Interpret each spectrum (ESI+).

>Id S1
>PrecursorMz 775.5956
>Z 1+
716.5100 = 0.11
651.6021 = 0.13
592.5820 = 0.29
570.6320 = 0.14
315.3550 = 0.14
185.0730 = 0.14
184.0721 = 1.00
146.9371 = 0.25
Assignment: C42H84N2O8P+; most likely C42H80NO8P as [M+NH4]+. No structure assigned. Retention 26.7 min.
Assigned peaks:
- 184.0721: C5H15NO4P+
- 651.6021: C40H79N2O4+

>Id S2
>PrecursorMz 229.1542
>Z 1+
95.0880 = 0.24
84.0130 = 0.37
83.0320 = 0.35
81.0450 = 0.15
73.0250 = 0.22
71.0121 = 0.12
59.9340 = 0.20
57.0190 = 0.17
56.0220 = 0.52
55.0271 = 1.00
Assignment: Best ion formula, uncertain: C11H21N2O3+. This scan alone may not settle the call. Much of the strong signal is not assigned to this ion. Retention 26.7 min.

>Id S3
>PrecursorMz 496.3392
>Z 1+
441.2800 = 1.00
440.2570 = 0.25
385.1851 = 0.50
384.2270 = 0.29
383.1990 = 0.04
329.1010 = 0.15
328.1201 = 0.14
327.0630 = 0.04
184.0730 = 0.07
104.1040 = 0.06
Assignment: Composition C24H51NO7P+; not identified further. This scan alone may not settle the call. Much of the strong signal is not assigned to this ion. Retention 26.8 min.

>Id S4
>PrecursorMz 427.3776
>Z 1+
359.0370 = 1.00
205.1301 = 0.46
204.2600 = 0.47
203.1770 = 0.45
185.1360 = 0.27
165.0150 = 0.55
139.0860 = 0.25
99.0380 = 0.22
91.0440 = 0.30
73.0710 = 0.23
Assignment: Best ion formula, uncertain: C26H51O4+. This scan alone may not settle the call. Much of the strong signal is not assigned to this ion. Retention 26.8 min.

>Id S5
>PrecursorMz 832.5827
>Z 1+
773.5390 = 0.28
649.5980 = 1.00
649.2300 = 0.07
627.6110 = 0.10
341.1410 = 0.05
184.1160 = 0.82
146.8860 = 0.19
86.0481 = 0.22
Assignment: Composition C46H84NNaO8P+; not identified further. This scan alone may not settle the call. Retention 26.8 min.

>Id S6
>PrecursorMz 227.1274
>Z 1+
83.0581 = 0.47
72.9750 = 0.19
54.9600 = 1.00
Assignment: Composition C12H19O4+; not identified further. This scan alone may not settle the call. Much of the strong signal is not assigned to this ion. Retention 26.8 min.

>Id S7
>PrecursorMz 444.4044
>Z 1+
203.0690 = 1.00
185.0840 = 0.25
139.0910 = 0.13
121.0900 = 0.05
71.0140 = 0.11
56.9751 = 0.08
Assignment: Best ion formula, uncertain: C26H54NO4+. This scan alone may not settle the call. Retention 26.8 min.

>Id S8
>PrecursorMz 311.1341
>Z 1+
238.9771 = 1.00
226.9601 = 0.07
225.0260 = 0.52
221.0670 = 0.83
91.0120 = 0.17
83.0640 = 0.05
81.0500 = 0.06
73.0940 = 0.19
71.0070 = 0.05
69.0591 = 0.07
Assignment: Reads as siloxane background ion. This scan alone may not settle the call. Retention 26.8 min.

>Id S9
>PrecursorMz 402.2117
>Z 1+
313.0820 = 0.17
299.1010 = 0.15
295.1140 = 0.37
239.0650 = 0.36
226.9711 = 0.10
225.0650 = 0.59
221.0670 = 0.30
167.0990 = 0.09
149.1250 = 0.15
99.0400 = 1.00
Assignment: Reads as siloxane background ion. This scan alone may not settle the call. Retention 26.8 min.

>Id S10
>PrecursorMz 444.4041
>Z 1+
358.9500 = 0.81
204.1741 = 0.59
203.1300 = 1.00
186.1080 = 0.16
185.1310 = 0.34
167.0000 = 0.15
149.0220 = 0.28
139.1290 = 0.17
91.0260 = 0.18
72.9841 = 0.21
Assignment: Best ion formula, uncertain: C26H54NO4+. Retention 26.8 min.

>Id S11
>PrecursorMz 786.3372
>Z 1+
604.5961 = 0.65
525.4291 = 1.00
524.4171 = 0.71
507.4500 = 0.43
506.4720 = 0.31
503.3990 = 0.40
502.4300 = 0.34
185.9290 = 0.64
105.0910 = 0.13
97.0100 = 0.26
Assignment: Unknown. Retention 26.9 min.

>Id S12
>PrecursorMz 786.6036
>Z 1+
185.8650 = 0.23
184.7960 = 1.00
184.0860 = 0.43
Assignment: Best ion formula, uncertain: C44H85NO8P+. This scan alone may not settle the call. Much of the strong signal is not assigned to this ion. Retention 26.9 min.

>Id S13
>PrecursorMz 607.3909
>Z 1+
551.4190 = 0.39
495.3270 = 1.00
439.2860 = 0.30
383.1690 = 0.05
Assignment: Best ion formula, uncertain: C38H56O4P+. This scan alone may not settle the call. Retention 26.9 min.

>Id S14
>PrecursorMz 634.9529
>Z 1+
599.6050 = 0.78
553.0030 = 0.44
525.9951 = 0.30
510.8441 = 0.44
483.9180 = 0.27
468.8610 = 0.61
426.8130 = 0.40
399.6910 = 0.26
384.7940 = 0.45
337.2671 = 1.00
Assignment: Reads as inorganic or metal-containing ion. Retention 26.9 min.

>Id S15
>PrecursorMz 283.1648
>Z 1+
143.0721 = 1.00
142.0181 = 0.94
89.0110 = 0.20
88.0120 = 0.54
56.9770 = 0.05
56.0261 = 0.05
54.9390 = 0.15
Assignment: Best ion formula, uncertain: C14H23N2O4+. This scan alone may not settle the call. Much of the strong signal is not assigned to this ion. Retention 26.9 min.

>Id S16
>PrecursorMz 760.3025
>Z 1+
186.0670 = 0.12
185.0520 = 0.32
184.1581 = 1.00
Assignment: Best ion formula, uncertain: C34H50NO18+. Much of the strong signal is not assigned to this ion. Retention 26.9 min.

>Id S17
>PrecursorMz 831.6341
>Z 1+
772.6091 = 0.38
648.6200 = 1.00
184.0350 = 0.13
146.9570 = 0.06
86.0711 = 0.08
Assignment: C47H89N2NaO6P+; most likely C47H89N2O6P as [M+Na]+. No structure assigned. This scan alone may not settle the call. Retention 26.9 min.
Assigned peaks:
- 772.6091: C46H86NaO5P+•

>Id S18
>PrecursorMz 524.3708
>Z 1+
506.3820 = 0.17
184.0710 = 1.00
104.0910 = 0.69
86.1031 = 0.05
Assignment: Composition C26H55NO7P+; not identified further. Retention 26.9 min.

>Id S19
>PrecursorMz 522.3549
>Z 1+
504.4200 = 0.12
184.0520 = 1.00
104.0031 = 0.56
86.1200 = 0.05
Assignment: Best ion formula, uncertain: C26H53NO7P+. Retention 26.9 min.

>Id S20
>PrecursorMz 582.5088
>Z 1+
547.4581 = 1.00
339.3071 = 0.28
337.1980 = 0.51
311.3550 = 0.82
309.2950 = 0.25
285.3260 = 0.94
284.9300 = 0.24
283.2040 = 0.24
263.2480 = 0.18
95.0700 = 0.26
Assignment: Best ion formula, uncertain: C35H68NO5+. This scan alone may not settle the call. Retention 26.9 min.

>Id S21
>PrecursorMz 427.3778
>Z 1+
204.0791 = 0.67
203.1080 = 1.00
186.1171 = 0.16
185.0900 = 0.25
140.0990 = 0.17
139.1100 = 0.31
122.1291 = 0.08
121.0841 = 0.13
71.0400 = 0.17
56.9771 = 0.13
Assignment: Composition C26H51O4+; not identified further. This scan alone may not settle the call. Retention 26.9 min.

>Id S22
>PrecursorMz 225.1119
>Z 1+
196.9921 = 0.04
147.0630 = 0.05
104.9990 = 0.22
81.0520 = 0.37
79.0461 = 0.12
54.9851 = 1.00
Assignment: Composition C12H17O4+; not identified further. This scan alone may not settle the call. Much of the strong signal is not assigned to this ion. Retention 26.9 min.

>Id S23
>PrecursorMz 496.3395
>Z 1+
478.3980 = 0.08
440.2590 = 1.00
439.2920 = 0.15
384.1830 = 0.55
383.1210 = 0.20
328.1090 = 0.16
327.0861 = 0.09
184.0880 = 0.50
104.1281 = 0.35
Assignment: Best ion formula, uncertain: C24H51NO7P+. Much of the strong signal is not assigned to this ion. Retention 26.9 min.

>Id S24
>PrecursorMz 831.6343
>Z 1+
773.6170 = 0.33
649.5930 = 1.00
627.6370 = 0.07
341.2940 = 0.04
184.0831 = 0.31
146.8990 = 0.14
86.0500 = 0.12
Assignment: Composition C47H89N2NaO6P+; not identified further. This scan alone may not settle the call. Retention 26.9 min.

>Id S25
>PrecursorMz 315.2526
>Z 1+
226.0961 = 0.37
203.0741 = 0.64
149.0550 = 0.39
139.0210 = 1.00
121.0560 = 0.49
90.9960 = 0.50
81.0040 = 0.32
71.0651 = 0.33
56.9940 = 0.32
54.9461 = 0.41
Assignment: No confident match or formula. Retention 26.9 min.

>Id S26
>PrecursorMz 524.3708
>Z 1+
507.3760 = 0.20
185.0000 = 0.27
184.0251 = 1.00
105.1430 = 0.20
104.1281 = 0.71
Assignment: Composition C26H55NO7P+; not identified further. This scan alone may not settle the call. Retention 27.0 min.

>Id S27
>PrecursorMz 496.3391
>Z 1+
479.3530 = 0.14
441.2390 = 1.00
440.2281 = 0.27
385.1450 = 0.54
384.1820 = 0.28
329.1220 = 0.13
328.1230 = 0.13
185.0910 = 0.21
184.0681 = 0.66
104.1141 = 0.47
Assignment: Composition C24H51NO7P+; not identified further. This scan alone may not settle the call. Much of the strong signal is not assigned to this ion. Retention 27.0 min.

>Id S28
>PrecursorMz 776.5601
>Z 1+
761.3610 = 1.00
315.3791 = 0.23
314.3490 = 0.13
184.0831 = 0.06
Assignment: Best ion formula, uncertain: C45H79NO7P+. This scan alone may not settle the call. Much of the strong signal is not assigned to this ion. Retention 27.0 min.

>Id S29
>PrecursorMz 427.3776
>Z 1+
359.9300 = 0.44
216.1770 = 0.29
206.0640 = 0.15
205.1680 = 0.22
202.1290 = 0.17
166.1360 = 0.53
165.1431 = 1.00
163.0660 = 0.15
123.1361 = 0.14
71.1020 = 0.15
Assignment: Composition C26H51O4+; not identified further. This scan alone may not settle the call. Much of the strong signal is not assigned to this ion. Retention 27.0 min.

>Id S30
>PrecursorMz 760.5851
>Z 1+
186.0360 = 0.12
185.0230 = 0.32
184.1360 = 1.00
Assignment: Composition C42H83NO8P+; not identified further. This scan alone may not settle the call. Retention 27.0 min.

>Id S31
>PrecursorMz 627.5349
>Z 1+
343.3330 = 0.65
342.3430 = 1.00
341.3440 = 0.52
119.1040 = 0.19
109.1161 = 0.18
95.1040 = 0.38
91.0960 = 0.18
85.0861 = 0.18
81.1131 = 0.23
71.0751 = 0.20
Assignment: Composition C41H71O4+; not identified further. This scan alone may not settle the call. Much of the strong signal is not assigned to this ion. Retention 27.0 min.

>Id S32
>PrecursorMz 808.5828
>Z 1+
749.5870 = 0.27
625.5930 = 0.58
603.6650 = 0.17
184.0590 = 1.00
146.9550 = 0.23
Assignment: Best ion formula, uncertain: C44H84NNaO8P+. This scan alone may not settle the call. Retention 27.0 min.

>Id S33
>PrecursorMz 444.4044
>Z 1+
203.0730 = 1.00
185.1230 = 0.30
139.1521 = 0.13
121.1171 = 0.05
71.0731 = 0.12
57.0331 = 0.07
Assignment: Best ion formula, uncertain: C26H54NO4+. This scan alone may not settle the call. Retention 27.0 min.

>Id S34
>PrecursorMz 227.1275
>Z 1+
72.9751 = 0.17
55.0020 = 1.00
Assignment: Composition C12H19O4+; not identified further. This scan alone may not settle the call. Much of the strong signal is not assigned to this ion. Retention 27.0 min.

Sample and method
Source: Homo sapiens
MS platform: Orbitrap Eclipse
Method: MS/MS in quadrupole linear ion trap
Material: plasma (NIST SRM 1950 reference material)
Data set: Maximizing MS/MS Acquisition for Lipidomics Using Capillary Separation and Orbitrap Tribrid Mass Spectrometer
